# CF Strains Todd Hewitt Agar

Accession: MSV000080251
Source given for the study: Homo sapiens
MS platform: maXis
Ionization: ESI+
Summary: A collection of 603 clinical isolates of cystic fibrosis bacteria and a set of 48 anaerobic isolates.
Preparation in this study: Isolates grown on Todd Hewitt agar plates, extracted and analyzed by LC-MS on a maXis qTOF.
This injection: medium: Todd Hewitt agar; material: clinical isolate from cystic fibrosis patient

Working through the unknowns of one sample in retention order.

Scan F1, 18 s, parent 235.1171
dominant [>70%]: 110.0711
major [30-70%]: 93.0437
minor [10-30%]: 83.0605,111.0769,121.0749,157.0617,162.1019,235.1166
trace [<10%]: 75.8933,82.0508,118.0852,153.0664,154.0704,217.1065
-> [M+H]+ of C11H14N4O2, probably Cyclo(his-pro), O=C1C(Cc2cnc[nH]2)N=C(O)C2CCCN12. Likely class: Carboxylic acids and derivatives.
Candidates for C11H14N4O2 [M+H]+, with the chance of each: Cyclo(his-pro), O=C1C(Cc2cnc[nH]2)N=C(O)C2CCCN12 0.78 | none of these 0.22
Annotated peaks: m/z 83.0605 C4H7N2+ (piece *Cc1cnc[nH]1) | m/z 93.0437 C5H5N2+ | m/z 110.0711 C5H8N3+ histidine immonium | m/z 118.0852 C5H12NO2+ | m/z 121.0749 C7H9N2+ | m/z 153.0664 C7H9N2O2+ (piece *C1N=C(O)C2CCCN2C1=O) | m/z 162.1019 C9H12N3+ | m/z 217.1065 C11H13N4O+ | m/z 235.1166 precursor

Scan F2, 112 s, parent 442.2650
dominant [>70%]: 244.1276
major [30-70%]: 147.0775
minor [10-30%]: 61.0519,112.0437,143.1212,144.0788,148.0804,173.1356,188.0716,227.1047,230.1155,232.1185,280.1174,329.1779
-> Ion formula probably C20H36N5O6+. This spectrum alone may not be enough to confirm it.
Annotated peaks: m/z 188.0716 C11H10NO2+ | m/z 244.1276 C10H18N3O4+ | m/z 280.1174 C14H18NO5+

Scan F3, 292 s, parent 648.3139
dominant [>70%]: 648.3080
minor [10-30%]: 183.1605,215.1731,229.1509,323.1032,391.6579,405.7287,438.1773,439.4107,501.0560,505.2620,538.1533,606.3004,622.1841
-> Ion formula probably C31H43N7NaO7+. This ion alone may not settle the call.
Annotated peaks: m/z 183.1605 C9H19N4+ | m/z 229.1509 C9H22N2NaO3+ | m/z 648.3080 precursor

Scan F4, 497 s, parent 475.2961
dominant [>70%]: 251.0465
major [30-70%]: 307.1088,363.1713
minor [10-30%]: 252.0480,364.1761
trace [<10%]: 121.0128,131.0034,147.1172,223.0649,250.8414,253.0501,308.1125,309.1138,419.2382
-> Tentatively bis(2,4-ditert-butylphenyl) hydrogen phosphate, CC(C)(C)c1ccc(OP(=O)(O)Oc2ccc(C(C)(C)C)cc2C(C)(C)C)c(C(C)(C)C)c1 (C28H43O4P, [M+H]+). Likely class: Organic phosphoric acids and derivatives.
Candidates for C28H43O4P [M+H]+, with the chance of each: bis(2,4-ditert-butylphenyl) hydrogen phosphate, CC(C)(C)c1ccc(OP(=O)(O)Oc2ccc(C(C)(C)C)cc2C(C)(C)C)c(C(C)(C)C)c1 0.66 | none of these 0.34
Annotated peaks: m/z 147.1172 C11H15+ | m/z 307.1088 C16H20O4P+ | m/z 363.1713 C20H28O4P+

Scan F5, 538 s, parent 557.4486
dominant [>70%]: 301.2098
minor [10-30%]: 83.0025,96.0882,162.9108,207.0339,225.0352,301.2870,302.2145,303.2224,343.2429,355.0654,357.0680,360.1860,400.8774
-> Ion formula probably C31H61N2O6+. This scan alone may not settle the call.

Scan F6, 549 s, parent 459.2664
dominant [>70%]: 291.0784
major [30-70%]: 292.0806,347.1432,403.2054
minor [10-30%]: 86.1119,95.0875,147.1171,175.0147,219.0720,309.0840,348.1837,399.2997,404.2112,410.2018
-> Low-mass fragments fit 147.1171 C11H15+. No confident formula. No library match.

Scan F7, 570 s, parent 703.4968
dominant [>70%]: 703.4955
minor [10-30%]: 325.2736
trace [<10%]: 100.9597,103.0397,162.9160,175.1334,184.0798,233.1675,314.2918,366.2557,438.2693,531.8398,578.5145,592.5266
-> Ion formula probably C36H72NaO11+. This ion alone may not settle the call.

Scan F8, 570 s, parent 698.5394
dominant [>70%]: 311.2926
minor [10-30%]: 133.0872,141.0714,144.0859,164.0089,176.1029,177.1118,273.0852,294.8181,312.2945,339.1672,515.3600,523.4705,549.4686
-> [M+NH4]+ of C36H72O11; a weak lead is CCCCCCCCCCCCCCCCCC(=O)OCCOCCOCCOCCOCCOCCOCCOCCOCCO or something close to it.
Candidates for C36H72O11 [M+NH4]+, with the chance of each: CCCCCCCCCCCCCCCCCC(=O)OCCOCCOCCOCCOCCOCCOCCOCCOCCO 0.50 | none of these 0.50
Annotated peaks: m/z 177.1118 C8H17O4+ | m/z 311.2926 C20H39O2+ | m/z 523.4705 C33H63O4+ | m/z 549.4686 C31H65O7+
